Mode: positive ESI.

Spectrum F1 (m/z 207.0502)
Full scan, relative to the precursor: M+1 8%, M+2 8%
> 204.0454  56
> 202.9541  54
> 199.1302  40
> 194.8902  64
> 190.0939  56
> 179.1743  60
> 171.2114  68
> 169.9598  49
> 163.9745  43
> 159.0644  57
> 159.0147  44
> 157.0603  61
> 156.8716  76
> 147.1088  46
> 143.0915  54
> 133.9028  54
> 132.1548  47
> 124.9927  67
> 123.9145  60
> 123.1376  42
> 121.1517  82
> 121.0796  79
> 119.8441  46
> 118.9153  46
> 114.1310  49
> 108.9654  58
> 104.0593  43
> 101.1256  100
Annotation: No confident formula. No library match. tR 38 s. Energy setting: 15.

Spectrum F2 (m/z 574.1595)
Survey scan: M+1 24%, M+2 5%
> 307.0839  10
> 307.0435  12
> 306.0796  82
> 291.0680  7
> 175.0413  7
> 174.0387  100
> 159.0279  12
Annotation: Formula candidates: C20H32NO18+, score 0.14. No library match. tR 174 s. Energy setting: 15.

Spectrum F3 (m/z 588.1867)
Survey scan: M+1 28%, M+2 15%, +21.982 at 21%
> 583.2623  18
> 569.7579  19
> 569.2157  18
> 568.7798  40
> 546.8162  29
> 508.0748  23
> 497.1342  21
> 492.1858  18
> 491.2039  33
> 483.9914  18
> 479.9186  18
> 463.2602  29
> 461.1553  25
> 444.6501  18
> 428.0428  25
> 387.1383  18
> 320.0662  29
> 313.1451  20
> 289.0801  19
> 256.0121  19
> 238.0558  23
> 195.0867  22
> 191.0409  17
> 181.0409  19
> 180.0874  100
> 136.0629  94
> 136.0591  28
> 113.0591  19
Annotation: Ion C22H34N7O8S2+, likely [M+H]+ of C22H33N7O8S2; structure open. This scan alone may not settle the call. tR 226 s. Energy setting: 15.
Chance of each structure for C22H33N7O8S2 [M+H]+: CC(=C(CCO)SSCC(NC(=O)CCC(N)C(=O)O)C(=O)NCC(=O)O)N(C=O)Cc1cnc(C)nc1N (in silico), p=0.11 | something else, p=0.89
Peak assignments: 113.0591 C6H9O2+ | 136.0629 C5H6N5+ | 428.0428 C13H14N7O6S2+ (C9H20O2 lost) | 461.1553 C18H29N4O6S2+ (C4H5N3O2 lost)

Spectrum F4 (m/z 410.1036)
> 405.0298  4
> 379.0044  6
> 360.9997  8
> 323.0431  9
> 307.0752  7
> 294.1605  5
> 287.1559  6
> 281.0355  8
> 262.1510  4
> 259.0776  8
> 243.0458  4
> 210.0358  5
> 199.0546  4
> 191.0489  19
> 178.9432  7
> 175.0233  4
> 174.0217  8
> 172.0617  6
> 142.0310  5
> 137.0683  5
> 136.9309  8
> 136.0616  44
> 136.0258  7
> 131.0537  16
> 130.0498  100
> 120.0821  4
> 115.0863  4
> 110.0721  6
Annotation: Ion C14H24N3O7S2+, likely [M+H]+ of C14H23N3O7S2; structure open. Another ion of the same compound would help confirm this. The spectrum may be mixed. tR 359 s. Energy setting: 15.
Peak assignments: 110.0721 C5H8N3+ | 115.0863 C5H11N2O+ | 120.0821 C8H10N+ | 130.0498 C5H8NO3+ | 136.0258 C4H10NS2+ | 136.0616 C4H10NO4+ | 172.0617 C7H10NO4+ | 174.0217 C6H8NO3S+ | 175.0233 C6H7O6+ | 199.0546 C8H11N2O2S+ | 259.0776 C7H19N2O4S2+ (C7H5NO3 lost) | 307.0752 C14H15N2O4S+ (H9NO3S lost)

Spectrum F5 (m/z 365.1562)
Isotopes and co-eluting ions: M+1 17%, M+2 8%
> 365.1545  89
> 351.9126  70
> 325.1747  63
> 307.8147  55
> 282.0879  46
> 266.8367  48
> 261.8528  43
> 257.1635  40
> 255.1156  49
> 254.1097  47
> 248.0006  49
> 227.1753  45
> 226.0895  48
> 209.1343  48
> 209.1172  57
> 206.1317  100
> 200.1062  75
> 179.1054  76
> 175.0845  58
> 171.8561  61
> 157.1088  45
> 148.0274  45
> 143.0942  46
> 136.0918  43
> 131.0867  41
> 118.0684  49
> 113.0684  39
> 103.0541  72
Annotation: Ion formula probably C14H30KO8+. Another ion of the same compound would help confirm this. Much of the strong signal is not assigned to this ion. tR 388 s. Energy setting: 15.

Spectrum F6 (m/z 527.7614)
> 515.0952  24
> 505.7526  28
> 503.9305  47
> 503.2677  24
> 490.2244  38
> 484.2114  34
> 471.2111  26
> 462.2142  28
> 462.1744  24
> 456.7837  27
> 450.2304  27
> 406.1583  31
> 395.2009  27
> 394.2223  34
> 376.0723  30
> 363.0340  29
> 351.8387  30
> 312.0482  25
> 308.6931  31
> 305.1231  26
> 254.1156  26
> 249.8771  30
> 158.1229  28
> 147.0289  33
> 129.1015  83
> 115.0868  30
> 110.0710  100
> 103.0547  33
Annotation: Small ions: 115.0868 C5H11N2O+, 103.0547 C8H7+. No confident formula. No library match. The spectrum may be mixed. tR 405 s. Energy setting: 15.

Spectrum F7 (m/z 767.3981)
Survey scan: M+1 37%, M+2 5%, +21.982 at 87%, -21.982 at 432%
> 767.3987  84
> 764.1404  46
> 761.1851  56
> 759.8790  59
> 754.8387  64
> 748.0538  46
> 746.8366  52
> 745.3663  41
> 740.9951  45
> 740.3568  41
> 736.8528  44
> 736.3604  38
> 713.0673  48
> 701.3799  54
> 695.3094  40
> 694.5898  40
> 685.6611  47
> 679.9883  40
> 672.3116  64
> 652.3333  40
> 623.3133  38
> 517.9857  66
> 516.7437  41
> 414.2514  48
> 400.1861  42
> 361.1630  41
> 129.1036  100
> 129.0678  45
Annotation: Ion formula probably C31H56N10NaO11+. Another ion of the same compound would help confirm this. Much of the strong signal is not assigned to this ion. tR 416 s. Energy setting: 15.

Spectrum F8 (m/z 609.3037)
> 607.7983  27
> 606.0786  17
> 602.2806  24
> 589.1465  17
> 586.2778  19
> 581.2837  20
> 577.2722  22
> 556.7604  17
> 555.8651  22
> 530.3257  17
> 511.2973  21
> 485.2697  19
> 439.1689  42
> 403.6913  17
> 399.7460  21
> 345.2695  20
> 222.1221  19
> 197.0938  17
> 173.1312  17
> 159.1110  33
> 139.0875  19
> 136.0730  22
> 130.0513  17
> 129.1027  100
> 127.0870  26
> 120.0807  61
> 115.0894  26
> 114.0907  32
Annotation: Small ions: 120.0807 C8H10N+. Often a marker: 120.0807 (phenylalanine immonium); isomers are possible. No confident formula. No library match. The spectrum may be mixed. tR 494 s. Energy setting: 15.

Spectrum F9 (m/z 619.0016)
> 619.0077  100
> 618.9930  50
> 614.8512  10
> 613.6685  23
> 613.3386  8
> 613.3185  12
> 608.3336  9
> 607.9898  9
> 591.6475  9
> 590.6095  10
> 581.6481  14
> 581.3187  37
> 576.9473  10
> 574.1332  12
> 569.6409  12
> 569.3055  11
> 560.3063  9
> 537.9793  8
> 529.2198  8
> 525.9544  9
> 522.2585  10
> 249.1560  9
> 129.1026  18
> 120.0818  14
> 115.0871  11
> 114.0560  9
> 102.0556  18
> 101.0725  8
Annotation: Small ions: 120.0818 C8H10N+, 115.0871 C5H11N2O+, 114.0560 C5H8NO2+, 102.0556 C4H8NO2+, 101.0725 C4H9N2O+. Often a marker: 120.0818 (phenylalanine immonium); isomers are possible. No confident formula. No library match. The spectrum may be mixed. tR 515 s. Energy setting: 15.

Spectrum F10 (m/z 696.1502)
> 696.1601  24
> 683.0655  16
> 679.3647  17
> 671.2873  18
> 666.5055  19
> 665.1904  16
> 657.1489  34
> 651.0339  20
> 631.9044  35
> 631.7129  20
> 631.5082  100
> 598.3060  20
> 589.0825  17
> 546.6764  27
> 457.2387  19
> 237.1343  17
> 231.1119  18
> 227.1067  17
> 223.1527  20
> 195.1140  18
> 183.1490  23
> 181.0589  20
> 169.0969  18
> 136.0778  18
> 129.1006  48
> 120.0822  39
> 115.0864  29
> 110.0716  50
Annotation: Small ions: 120.0822 C8H10N+, 115.0864 C5H11N2O+. Often a marker: 120.0822 (phenylalanine immonium); isomers are possible. No confident formula. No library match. The spectrum may be mixed. tR 573 s. Energy setting: 15.

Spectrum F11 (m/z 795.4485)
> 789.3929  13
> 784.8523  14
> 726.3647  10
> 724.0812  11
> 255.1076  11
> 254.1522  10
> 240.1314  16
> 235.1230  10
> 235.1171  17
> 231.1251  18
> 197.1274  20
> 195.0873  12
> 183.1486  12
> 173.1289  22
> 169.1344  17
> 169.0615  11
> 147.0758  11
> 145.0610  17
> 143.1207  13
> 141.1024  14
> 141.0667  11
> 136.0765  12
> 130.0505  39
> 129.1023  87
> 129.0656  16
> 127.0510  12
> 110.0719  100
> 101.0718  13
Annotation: Small ions: 147.0758 C5H11N2O3+, 130.0505 C5H8NO3+, 101.0718 C4H9N2O+. No confident formula. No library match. The spectrum may be mixed. tR 582 s. Energy setting: 15.

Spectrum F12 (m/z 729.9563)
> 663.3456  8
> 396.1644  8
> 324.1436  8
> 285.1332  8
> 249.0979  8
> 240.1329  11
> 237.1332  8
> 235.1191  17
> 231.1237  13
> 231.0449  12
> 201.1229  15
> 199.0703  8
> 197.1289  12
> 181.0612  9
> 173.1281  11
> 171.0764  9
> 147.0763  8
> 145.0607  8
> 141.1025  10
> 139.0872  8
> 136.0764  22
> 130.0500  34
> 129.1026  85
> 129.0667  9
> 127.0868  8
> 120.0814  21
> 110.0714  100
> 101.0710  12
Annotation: Small ions: 130.0500 C5H8NO3+, 120.0814 C8H10N+, 101.0710 C4H9N2O+. Often a marker: 120.0814 (phenylalanine immonium); isomers are possible. No confident formula. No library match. The spectrum may be mixed. tR 588 s. Energy setting: 15.

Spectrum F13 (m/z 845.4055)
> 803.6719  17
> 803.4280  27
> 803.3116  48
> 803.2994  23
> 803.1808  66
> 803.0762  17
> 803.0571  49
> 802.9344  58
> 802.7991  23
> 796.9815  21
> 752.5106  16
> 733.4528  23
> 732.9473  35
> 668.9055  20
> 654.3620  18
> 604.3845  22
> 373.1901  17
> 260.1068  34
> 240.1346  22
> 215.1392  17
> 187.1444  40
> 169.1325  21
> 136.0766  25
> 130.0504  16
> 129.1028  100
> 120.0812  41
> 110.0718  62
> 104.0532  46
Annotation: Small ions: 130.0504 C5H8NO3+, 120.0812 C8H10N+. Often a marker: 120.0812 (phenylalanine immonium); isomers are possible. No confident formula. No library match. The spectrum may be mixed. tR 597 s. Energy setting: 15.

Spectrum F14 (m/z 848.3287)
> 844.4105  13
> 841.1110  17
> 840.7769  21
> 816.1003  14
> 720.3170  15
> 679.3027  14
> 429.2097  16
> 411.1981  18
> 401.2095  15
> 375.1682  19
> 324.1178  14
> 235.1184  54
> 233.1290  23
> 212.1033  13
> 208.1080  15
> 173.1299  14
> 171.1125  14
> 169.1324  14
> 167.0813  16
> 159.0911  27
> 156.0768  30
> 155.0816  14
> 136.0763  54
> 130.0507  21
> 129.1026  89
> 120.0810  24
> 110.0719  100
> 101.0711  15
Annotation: Small ions: 120.0810 C8H10N+, 101.0711 C4H9N2O+. Often a marker: 120.0810 (phenylalanine immonium); isomers are possible. No confident formula. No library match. The spectrum may be mixed. tR 606 s. Energy setting: 15.

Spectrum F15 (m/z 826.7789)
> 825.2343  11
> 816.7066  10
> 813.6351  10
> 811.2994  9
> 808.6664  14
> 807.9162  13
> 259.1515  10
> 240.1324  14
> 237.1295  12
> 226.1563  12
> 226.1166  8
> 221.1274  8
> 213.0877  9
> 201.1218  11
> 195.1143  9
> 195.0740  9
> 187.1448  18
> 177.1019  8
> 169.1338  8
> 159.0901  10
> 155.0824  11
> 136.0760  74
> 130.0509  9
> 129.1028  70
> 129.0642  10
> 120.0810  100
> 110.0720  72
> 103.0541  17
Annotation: Small ions: 120.0810 C8H10N+. Often a marker: 120.0810 (phenylalanine immonium); isomers are possible. No confident formula. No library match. The spectrum may be mixed. tR 616 s. Energy setting: 15.

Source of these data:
Acquired on: Waters SYNAPT G2-S
